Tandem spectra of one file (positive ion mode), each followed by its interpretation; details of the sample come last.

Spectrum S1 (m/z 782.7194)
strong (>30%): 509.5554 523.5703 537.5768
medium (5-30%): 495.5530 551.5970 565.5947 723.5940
Ion formula probably C48H96NO6+. It comes off at 70.1 min.

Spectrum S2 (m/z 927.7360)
strong (>30%): 599.6130 [C42H79O+] 645.5798 671.6345 [C45H83O3+]
medium (5-30%): 351.2608 577.6272 [C40H81O+] 600.5847 [C41H76O2+•] 623.5876 646.5551 [C41H74O5+•] 649.5778 [C41H77O5+] 672.5898
weak (<5%): 909.9790
Ion formula probably C59H100NaO6+. It comes off at 70.2 min.

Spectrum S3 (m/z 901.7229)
strong (>30%): 901.7230 [precursor]
medium (5-30%): 351.2290 [C22H32NaO2+] 551.5022 573.4847 623.5026 645.4846 [C41H66NaO4+] 646.4877
weak (<5%): 95.0852 [C7H11+] 109.1009 [C8H13+] 184.0731 [C9H12O4+•] 239.2366 [C16H31O+] 352.2324 552.5056 574.4875 617.4530 [C39H62NaO4+] 624.5056 673.5143 [C43H70NaO4+]
Ion formula probably C57H98NaO6+. It comes off at 70.2 min.

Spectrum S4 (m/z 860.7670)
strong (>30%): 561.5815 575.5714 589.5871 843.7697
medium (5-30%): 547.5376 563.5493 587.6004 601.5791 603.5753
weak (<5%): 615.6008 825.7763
Ion formula probably C54H102NO6+. This scan alone may not settle the call. It comes off at 70.2 min.

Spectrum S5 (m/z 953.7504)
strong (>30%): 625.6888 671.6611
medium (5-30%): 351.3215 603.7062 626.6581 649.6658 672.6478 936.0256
Ion formula C61H102NaO6+; adduct and structure open. This scan alone may not settle the call. It comes off at 70.4 min.

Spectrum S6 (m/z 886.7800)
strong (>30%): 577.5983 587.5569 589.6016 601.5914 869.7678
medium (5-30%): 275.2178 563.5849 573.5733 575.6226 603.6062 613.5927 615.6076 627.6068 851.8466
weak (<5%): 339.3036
Ion formula probably C56H104NO6+. It comes off at 70.4 min.

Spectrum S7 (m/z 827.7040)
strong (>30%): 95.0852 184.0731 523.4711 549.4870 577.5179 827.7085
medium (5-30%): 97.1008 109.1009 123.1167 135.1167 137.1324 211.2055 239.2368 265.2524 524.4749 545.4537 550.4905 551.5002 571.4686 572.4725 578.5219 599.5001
By mass alone: 137.1324 C10H17+, 135.1167 C10H15+, 123.1167 C9H15+, 109.1009 C8H13+, 97.1008 C7H13+, 95.0852 C7H11+. It comes off at 70.4 min.

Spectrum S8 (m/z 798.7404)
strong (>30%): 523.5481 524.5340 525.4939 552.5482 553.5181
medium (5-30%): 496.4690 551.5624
Ion formula probably C49H98NO6+. The selected precursor is its M+2 isotope peak. It comes off at 70.5 min.

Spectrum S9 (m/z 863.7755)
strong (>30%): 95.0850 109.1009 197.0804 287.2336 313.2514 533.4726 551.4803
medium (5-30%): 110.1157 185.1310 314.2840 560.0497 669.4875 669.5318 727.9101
By mass alone: 109.1009 C8H13+, 95.0850 C7H11+. It comes off at 70.5 min.

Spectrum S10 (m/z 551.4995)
strong (>30%): 95.0851 [C7H11+] 109.1009 [C8H13+] 551.5004 [precursor]
medium (5-30%): 96.0884 97.1008 [C7H13+] 111.1165 [C8H15+] 121.1009 [C9H13+] 123.1166 [C9H15+] 135.1166 [C10H15+] 137.1323 [C10H17+] 151.1479 [C11H19+] 221.2262 [C16H29+] 239.2366 [C16H31O+]
weak (<5%): 98.1041 110.1042 122.1042 125.1323 [C9H17+] 136.1198 149.1323 [C11H17+] 165.1636 [C12H21+] 211.2056 [C14H27O+] 266.2556
Ion formula probably C35H67O4+. This scan alone may not settle the call. It comes off at 70.5 min.

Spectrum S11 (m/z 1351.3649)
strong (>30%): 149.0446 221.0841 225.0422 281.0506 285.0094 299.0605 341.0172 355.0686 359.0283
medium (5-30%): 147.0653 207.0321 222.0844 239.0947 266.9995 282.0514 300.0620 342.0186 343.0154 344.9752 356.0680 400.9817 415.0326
No confident match or formula. It comes off at 70.5 min.

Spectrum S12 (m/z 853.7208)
strong (>30%): 549.4869 853.7236 [precursor]
medium (5-30%): 95.0851 [C7H11+] 97.1008 [C7H13+] 109.1009 [C8H13+] 111.1165 [C8H15+] 121.1010 [C9H13+] 123.1166 [C9H15+] 135.1166 [C10H15+] 149.1324 [C11H17+] 184.0730 [C9H12O4+•] 265.2523 [C18H33O+] 550.4905 571.4688 572.4718 575.5031 [C37H67O4+] 576.5067 577.5179 597.4847 [C37H66NaO4+] 599.5003 603.5341 625.5163 [C39H70NaO4+]
Ion formula probably C53H98NaO6+. Another ion of the same compound would help confirm this. It comes off at 70.5 min.

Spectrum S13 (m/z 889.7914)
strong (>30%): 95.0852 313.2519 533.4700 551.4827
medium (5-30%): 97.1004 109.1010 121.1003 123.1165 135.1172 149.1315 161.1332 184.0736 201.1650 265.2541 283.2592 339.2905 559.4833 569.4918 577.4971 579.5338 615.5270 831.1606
By mass alone: 135.1172 C10H15+, 123.1165 C9H15+, 121.1003 C9H13+, 109.1010 C8H13+, 97.1004 C7H13+, 95.0852 C7H11+. It comes off at 70.5 min.

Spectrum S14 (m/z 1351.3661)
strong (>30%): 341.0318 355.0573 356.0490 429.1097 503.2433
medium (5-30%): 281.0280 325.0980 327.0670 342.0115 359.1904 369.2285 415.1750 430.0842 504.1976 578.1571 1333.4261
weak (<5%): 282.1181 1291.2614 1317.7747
Likely siloxane background ion. This scan alone may not settle the call. It comes off at 70.6 min.

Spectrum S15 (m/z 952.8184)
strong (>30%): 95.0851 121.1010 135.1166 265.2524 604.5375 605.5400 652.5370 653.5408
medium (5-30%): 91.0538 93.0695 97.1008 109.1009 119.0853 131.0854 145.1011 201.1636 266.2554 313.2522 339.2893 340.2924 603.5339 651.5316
Ion formula C61H108NO6+; adduct and structure open. The selected precursor is its M+2 isotope peak. It comes off at 70.6 min.

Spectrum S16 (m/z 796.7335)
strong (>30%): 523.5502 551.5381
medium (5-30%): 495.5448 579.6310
Ion formula probably C49H98NO6+. This scan alone may not settle the call. It comes off at 70.6 min.

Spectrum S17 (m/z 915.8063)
strong (>30%): 95.0849 [C7H11+] 109.1005 [C8H13+] 313.2502 351.2276 [C19H31N2O4+] 565.5170 [C36H69O4+] 577.4932 [C35H65N2O4+] 587.5004 623.5006 [C36H67N2O6+] 645.4867 659.4999
medium (5-30%): 97.1012 [C7H13+] 121.1013 [C9H13+] 123.1166 [C9H15+] 135.1165 [C10H15+] 137.1324 [C10H17+] 159.1168 [C12H15+] 163.1496 184.0733 [C9H12O4+•] 309.2770 [C20H37O2+] 559.4865 615.5236 [C39H69NO4+•] 637.5219
Ion formula probably C57H107N2O6+. Another ion of the same compound would help confirm this. It comes off at 70.6 min.

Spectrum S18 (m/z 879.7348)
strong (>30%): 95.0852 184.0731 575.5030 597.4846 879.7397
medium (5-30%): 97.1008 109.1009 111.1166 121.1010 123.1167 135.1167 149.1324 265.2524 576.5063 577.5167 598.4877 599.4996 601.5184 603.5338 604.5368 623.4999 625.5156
By mass alone: 149.1324 C11H17+, 135.1167 C10H15+, 123.1167 C9H15+, 121.1010 C9H13+, 111.1166 C8H15+, 109.1009 C8H13+, 97.1008 C7H13+, 95.0852 C7H11+. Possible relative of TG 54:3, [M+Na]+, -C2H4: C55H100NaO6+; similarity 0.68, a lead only. It comes off at 70.7 min.

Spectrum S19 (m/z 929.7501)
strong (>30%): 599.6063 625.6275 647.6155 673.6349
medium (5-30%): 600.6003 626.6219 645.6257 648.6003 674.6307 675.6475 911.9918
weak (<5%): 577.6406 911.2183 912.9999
Ion formula C59H102NaO6+; adduct and structure open. This scan alone may not settle the call. It comes off at 70.7 min.

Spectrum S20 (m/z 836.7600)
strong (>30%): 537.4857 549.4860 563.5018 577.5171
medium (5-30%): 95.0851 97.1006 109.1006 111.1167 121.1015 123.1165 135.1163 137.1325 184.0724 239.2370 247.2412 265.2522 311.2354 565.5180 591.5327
By mass alone: 137.1325 C10H17+, 135.1163 C10H15+, 123.1165 C9H15+, 121.1015 C9H13+, 111.1167 C8H15+, 109.1006 C8H13+, 97.1006 C7H13+, 95.0851 C7H11+. It comes off at 70.7 min.

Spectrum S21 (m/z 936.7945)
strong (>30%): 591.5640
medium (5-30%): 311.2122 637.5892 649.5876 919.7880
Ion formula C60H106NO6+; adduct and structure open. This scan alone may not settle the call. It comes off at 70.7 min.

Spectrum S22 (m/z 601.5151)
strong (>30%): 601.5186 [precursor]
medium (5-30%): 95.0852 [C7H11+] 109.1010 [C8H13+] 121.1011 [C9H13+] 123.1167 [C9H15+] 135.1167 [C10H15+] 263.2366 [C18H31O+] 265.2524 [C18H33O+]
weak (<5%): 93.0695 [C7H9+] 97.1008 [C7H13+] 107.0853 [C8H11+] 111.1166 [C8H15+] 137.1324 [C10H17+] 149.1325 [C11H17+] 151.1481 [C11H19+] 161.1324 [C12H17+] 163.1480 [C12H19+] 175.1481 [C13H19+] 245.2261 [C18H29+] 247.2418 [C18H31+] 527.4821 [C36H63O2+ (loss of C3H6O2)] 545.4927 [C36H65O3+ (loss of C3H4O)]
Ion C39H69O4+, likely [M+H-H2O]+ of C39H70O5; structure open. It comes off at 70.8 min.

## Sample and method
Organism or sample type: Homo sapiens
Mass spectrometer: LTQ Orbitrap Velos
Study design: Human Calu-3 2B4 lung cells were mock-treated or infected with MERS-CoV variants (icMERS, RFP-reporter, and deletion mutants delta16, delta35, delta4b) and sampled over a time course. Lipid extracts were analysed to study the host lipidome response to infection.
Material: Calu-3 2B4 cells
Treatment: mock infection
Method: lipidomics, positive mode
Time: 3 hours
Title: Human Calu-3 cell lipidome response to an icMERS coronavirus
